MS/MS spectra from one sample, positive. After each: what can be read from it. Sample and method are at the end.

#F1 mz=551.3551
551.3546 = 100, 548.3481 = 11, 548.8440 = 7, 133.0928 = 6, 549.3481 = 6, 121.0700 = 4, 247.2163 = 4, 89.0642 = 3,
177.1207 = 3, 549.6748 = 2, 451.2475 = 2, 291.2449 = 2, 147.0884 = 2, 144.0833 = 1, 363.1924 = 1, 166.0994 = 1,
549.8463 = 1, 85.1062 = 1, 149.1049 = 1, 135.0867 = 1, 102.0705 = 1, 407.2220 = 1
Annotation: Tentative composition C29H52NaO8+. Another ion of the same compound would help confirm this. Elutes at 7.1 min.

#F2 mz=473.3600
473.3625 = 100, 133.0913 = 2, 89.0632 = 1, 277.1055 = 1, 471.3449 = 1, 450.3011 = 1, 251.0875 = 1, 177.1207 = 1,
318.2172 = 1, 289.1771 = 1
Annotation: Tentative composition C30H49O4+. This scan alone may not settle the call. Elutes at 7.4 min.

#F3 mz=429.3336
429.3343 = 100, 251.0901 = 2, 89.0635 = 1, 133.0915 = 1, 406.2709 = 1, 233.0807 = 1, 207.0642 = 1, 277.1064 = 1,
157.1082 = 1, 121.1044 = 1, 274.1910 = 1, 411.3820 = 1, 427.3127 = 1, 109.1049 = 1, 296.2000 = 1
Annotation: Tentative composition C23H45N2O5+. Another ion of the same compound would help confirm this. Elutes at 7.4 min.

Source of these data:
Organism: Homo sapiens
Mass spectrometer: maXis
Preparation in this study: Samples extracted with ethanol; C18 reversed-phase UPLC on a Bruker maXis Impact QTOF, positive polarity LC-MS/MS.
Clinical group: healthy late preterm infant
Method: C18 RP-UPLC maXis Impact positive mode
Material: skin swab
Keywords: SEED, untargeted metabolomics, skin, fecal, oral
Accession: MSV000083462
